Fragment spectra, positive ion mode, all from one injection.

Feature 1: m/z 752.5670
572.5031 100 C37H66NO3+
280.2642 60 C18H34NO+
734.5555 59 C43H76NO8+ (loss of H2O)
81.0697 55 C6H9+
257.2273 52 C19H29+
95.0857 47 C7H11+
573.5083 36
274.2536 32 C19H32N+
275.2376 30 C19H31O+
752.5763 29
184.0736 26 C9H12O4+•
109.1015 24 C8H13+
735.5579 24
750.5629 17
145.1014 17 C11H13+
133.1013 16 C10H13+
554.4941 16 C37H64NO2+
179.1799 15 C13H23+
85.0282 15 C4H5O2+
123.1170 14 C9H15+
131.0860 13 C10H11+
93.0699 13 C7H9+
245.2255 13 C18H29+
119.0855 12 C9H11+
159.1174 12 C12H15+
281.2679 12
107.0849 12 C8H11+
359.2582 11 C23H35O3+
361.2752 11 C26H35N+•
392.2937 10 C27H38NO+
147.1172 10 C11H15+
173.1324 9 C13H17+
121.1017 9 C9H13+
292.2651 9
135.1180 9
97.1015 8 C7H13+
Call: A weak lead: HexCer 37:4;O3, C43H77NO9, [M+H]+. Retention 1208 s.

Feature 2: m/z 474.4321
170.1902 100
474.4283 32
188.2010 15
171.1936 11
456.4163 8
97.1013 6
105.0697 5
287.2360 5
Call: Tentative formulas, best first: C31H56NO2+ (77% of fragment height). Small ions: 170.1902 C11H24N+, 97.1013 C7H13+. Retention 1124 s.

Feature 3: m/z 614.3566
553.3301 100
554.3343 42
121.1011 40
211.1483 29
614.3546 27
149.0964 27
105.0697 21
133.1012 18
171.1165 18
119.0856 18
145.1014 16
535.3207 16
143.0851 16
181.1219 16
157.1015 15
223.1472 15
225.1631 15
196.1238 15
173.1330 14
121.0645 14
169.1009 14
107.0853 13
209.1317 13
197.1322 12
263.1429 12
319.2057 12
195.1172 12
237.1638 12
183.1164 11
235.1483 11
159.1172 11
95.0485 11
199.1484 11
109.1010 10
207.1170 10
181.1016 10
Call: Small ions: 173.1330 C13H17+, 171.1165 C13H15+, 169.1009 C13H13+, 159.1172 C12H15+, 157.1015 C12H13+, 149.0964 C10H13O+, 145.1014 C11H13+, 143.0851 C11H11+, 133.1012 C10H13+, 121.1011 C9H13+, 121.0645 C8H9O+, 119.0856 C9H11+, 109.1010 C8H13+, 107.0853 C8H11+, 105.0697 C8H9+. Retention 957 s.

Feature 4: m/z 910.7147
104.1073 100 C5H14NO+
910.7139 56 precursor
132.1021 43 C6H14NO2+
105.1103 7
178.1069 7 C7H16NO4+
86.0962 5 C5H12N+
500.3954 5 C28H54NO6+
133.1052 3
626.4442 3
629.2437 3
73.0282 3
630.2424 2
518.4051 2
184.0743 1
501.3982 1
628.2408 1
627.4445 1
Call: Tentative composition C56H96NO8+. Retention 1288 s.

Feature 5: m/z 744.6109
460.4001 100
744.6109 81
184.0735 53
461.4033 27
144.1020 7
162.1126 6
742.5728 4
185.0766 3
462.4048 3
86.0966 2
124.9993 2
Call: Small ions: 162.1126 C7H16NO3+, 144.1020 C7H14NO2+. Retention 1390 s.

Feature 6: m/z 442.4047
442.4039 100 precursor
81.0702 13 C6H9+
95.0856 5 C7H11+
Call: Composition C30H52NO+; not identified further. A better scan would help confirm this. Retention 1360 s.

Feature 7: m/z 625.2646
625.2658 100 precursor
552.2363 20
581.2753 11 C34H37N4O5+ (loss of CO2)
553.2834 7
479.2086 7
553.2388 7
480.2159 6 C31H30NO4+
579.2589 5 C34H35N4O5+ (loss of CH2O2)
565.2448 5 C33H33N4O5+ (loss of C2H4O2)
508.2458 4
623.0301 4
Call: Likely formula C35H36N4O7 ([M+H]+, ion C35H37N4O7+). Likely class: Tetrapyrroles and derivatives. Retention 820 s.

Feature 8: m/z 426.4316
170.1903 100 C11H24N+
426.4301 42 precursor
256.2645 18
408.4194 13 C27H54NO+ (loss of H2O)
171.1936 13
188.2012 12 C11H26NO+
97.1008 5 C7H13+
83.0850 5 C6H11+
409.4234 4
257.2668 3
165.0917 3
184.0736 3
198.2209 3
Call: Likely formula C27H55NO2 ([M+H]+, ion C27H56NO2+). Retention 1168 s.

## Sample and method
Sample origin: Orbicella faveolata
Mass spectrometer: impact II
Preparation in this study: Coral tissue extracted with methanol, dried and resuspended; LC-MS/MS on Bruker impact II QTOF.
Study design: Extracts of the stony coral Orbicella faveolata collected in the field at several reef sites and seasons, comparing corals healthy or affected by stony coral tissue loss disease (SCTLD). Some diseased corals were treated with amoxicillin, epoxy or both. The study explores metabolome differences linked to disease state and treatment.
Setting: Looe
Material: coral tissue extract
Time: Winter
Treatment: amoxicillin
Title: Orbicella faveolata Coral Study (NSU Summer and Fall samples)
